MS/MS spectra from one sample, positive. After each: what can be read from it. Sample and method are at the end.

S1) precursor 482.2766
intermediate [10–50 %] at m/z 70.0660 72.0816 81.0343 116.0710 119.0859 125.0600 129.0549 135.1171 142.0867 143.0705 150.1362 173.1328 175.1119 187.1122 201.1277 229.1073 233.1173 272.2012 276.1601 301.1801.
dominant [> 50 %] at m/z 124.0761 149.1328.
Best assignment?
Low-mass fragments fit 149.1328 C11H17+, 124.0761 C7H10NO+, 119.0859 C9H11+, 116.0710 C5H10NO2+, 81.0343 C5H5O+, 72.0816 C4H10N+, 70.0660 C4H8N+. Commonly read as 70.0660 (proline immonium), though other structures fit. tR 33.5 min.

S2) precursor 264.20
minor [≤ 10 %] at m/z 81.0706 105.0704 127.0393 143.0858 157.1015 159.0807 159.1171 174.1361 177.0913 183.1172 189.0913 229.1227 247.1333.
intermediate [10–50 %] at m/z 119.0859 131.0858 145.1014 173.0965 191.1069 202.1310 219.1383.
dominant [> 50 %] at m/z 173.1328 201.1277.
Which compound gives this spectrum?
No confident match or formula. tR 33.7 min.

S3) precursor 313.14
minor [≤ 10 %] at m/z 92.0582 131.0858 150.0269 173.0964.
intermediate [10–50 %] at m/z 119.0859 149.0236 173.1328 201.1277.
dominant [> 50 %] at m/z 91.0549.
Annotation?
Low-mass fragments fit 131.0858 C10H11+, 119.0859 C9H11+, 91.0549 C7H7+. Commonly read as 91.0549 (benzyl or tropylium), though other structures fit. tR 34.0 min.

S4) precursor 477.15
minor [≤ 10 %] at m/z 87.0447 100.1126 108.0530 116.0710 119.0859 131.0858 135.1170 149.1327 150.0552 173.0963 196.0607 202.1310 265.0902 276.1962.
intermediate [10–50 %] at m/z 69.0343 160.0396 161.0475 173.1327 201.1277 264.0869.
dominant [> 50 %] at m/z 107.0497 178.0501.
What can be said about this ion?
Low-mass fragments fit 149.1327 C11H17+, 119.0859 C9H11+, 107.0497 C7H7O+, 87.0447 C4H7O2+, 69.0343 C4H5O+. tR 33.9 min.

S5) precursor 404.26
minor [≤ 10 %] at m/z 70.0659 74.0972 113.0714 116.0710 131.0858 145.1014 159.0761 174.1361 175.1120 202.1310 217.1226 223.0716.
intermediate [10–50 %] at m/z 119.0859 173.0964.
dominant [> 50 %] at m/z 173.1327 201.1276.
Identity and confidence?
Low-mass fragments fit 131.0858 C10H11+, 119.0859 C9H11+. tR 33.8 min.

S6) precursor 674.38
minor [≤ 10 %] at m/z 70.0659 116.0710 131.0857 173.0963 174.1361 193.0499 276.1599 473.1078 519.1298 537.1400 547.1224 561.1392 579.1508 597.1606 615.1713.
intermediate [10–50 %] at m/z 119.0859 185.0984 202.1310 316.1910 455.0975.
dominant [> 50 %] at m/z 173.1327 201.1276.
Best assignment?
Low-mass fragments fit 131.0857 C10H11+, 119.0859 C9H11+, 116.0710 C5H10NO2+. tR 34.0 min.

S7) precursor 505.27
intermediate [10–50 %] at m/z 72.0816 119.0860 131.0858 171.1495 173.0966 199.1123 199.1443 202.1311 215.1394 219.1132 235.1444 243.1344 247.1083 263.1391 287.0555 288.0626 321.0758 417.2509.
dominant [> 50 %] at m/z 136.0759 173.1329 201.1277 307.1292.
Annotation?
Low-mass fragments fit 131.0858 C10H11+, 119.0860 C9H11+, 72.0816 C4H10N+. tR 33.6 min.

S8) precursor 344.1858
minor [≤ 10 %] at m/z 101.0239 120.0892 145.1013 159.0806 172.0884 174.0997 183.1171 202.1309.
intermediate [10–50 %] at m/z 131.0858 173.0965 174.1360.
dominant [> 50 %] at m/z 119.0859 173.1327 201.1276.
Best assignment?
Low-mass fragments fit 145.1013 C11H13+, 131.0858 C10H11+, 119.0859 C9H11+. tR 33.7 min.

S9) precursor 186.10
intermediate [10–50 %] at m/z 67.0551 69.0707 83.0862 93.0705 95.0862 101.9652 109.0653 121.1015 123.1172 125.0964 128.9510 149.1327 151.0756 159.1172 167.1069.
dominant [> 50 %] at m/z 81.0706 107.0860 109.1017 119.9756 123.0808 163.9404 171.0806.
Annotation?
Low-mass fragments fit 123.1172 C9H15+, 123.0808 C8H11O+, 121.1015 C9H13+, 109.1017 C8H13+, 109.0653 C7H9O+, 107.0860 C8H11+, 95.0862 C7H11+, 93.0705 C7H9+, 83.0862 C6H11+, 81.0706 C6H9+, 69.0707 C5H9+, 67.0551 C5H7+. tR 34.0 min.

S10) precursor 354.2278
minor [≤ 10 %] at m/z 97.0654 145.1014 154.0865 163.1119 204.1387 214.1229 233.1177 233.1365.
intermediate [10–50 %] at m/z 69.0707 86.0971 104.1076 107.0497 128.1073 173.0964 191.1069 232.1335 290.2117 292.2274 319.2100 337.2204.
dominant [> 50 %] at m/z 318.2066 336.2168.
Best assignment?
Low-mass fragments fit 107.0497 C7H7O+, 104.1076 C5H14NO+, 97.0654 C6H9O+, 86.0971 C5H12N+, 69.0707 C5H9+. Commonly read as 86.0971 (leucine or isoleucine immonium), though other structures fit. tR 33.7 min.

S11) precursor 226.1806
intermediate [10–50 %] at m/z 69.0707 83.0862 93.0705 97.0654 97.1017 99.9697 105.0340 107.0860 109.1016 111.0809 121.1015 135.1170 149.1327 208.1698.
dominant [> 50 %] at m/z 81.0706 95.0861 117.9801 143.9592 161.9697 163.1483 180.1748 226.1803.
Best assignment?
Low-mass fragments fit 163.1483 C12H19+, 149.1327 C11H17+, 121.1015 C9H13+, 111.0809 C7H11O+, 109.1016 C8H13+, 107.0860 C8H11+, 97.1017 C7H13+, 97.0654 C6H9O+, 95.0861 C7H11+, 93.0705 C7H9+, 83.0862 C6H11+, 81.0706 C6H9+, 69.0707 C5H9+. tR 33.7 min.

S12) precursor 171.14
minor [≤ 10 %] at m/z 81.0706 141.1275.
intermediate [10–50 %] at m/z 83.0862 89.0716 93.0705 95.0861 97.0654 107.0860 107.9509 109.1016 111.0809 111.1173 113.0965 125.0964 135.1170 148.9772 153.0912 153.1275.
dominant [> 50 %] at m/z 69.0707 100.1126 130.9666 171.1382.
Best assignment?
Low-mass fragments fit 113.0965 C7H13O+, 111.1173 C8H15+, 111.0809 C7H11O+, 109.1016 C8H13+, 97.0654 C6H9O+, 95.0861 C7H11+, 83.0862 C6H11+, 81.0706 C6H9+, 69.0707 C5H9+. tR 33.8 min.

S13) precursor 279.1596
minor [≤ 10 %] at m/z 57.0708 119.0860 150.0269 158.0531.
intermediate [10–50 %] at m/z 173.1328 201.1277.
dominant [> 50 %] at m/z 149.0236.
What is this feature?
Low-mass fragments fit 119.0860 C9H11+, 57.0708 C4H9+. tR 33.9 min.

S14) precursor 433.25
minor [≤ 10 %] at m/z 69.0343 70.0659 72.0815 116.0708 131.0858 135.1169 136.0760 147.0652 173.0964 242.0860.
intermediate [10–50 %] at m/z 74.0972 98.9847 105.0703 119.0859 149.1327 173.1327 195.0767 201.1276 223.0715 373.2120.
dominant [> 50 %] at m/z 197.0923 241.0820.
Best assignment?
Low-mass fragments fit 149.1327 C11H17+, 131.0858 C10H11+, 119.0859 C9H11+, 116.0708 C5H10NO2+, 105.0703 C8H9+, 74.0972 C4H12N+, 72.0815 C4H10N+, 70.0659 C4H8N+, 69.0343 C4H5O+. tR 33.6 min.

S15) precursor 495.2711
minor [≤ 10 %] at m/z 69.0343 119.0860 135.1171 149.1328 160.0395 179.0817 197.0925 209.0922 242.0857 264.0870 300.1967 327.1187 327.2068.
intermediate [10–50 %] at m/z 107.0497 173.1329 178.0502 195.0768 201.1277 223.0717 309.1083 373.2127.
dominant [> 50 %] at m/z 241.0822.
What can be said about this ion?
Low-mass fragments fit 149.1328 C11H17+, 119.0860 C9H11+, 107.0497 C7H7O+, 69.0343 C4H5O+. tR 33.9 min.

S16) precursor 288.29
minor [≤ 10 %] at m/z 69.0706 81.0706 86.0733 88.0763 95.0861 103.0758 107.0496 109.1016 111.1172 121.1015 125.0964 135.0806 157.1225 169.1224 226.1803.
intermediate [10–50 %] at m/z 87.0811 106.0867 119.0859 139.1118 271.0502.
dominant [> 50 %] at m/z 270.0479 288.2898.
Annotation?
Low-mass fragments fit 106.0867 C4H12NO2+, 88.0763 C4H10NO+, 87.0811 C5H11O+, 69.0706 C5H9+. tR 33.6 min.

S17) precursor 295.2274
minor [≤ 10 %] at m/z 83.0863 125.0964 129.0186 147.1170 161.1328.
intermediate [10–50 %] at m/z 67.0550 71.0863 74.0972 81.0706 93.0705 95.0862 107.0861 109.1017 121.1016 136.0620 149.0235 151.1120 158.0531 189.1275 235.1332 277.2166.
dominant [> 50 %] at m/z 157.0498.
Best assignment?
Low-mass fragments fit 161.1328 C12H17+, 147.1170 C11H15+, 121.1016 C9H13+, 109.1017 C8H13+, 107.0861 C8H11+, 95.0862 C7H11+, 93.0705 C7H9+, 83.0863 C6H11+, 81.0706 C6H9+, 74.0972 C4H12N+, 71.0863 C5H11+, 67.0550 C5H7+. tR 33.6 min.

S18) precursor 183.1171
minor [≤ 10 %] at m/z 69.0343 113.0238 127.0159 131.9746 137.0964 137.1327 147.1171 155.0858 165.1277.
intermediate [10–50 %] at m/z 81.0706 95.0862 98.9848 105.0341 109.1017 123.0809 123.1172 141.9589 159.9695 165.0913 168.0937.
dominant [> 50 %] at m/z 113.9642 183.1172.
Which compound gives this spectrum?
Low-mass fragments fit 155.0858 C12H11+, 81.0706 C6H9+. tR 33.9 min.

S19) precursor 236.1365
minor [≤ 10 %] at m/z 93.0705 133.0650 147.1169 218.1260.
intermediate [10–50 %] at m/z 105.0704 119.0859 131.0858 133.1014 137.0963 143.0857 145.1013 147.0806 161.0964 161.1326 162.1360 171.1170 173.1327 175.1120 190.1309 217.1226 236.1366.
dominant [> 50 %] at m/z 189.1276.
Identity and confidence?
C14H19O3+; most likely C14H18O3 as [M+H]+. No structure assigned. What was isolated is the M+1 isotope of that ion. tR 33.5 min.

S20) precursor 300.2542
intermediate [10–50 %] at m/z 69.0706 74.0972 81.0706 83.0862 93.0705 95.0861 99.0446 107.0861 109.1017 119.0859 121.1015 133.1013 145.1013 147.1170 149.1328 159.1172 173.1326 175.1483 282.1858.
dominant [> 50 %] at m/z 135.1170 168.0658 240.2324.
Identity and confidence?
Low-mass fragments fit 109.1017 C8H13+, 99.0446 C5H7O2+, 95.0861 C7H11+, 93.0705 C7H9+, 83.0862 C6H11+, 81.0706 C6H9+, 74.0972 C4H12N+, 69.0706 C5H9+. tR 33.7 min.

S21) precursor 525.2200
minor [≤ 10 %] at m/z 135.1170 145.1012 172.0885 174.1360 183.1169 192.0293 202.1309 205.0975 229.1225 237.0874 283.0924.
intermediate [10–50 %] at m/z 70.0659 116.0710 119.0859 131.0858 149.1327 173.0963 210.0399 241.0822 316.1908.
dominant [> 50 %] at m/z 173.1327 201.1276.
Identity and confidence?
Low-mass fragments fit 149.1327 C11H17+, 131.0858 C10H11+, 119.0859 C9H11+, 116.0710 C5H10NO2+, 70.0659 C4H8N+. Commonly read as 70.0659 (proline immonium), though other structures fit. tR 33.6 min.

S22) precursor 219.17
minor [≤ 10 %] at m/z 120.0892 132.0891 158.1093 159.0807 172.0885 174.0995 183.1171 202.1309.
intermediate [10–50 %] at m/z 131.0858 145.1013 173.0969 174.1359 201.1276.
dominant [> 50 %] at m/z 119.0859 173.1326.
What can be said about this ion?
No annotation. tR 33.8 min.

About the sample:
Organism or sample type: Aspergillus aculeatus
Instrument: Q Exactive
Title: FAC-MS A terreus
Keywords: FAC-MS
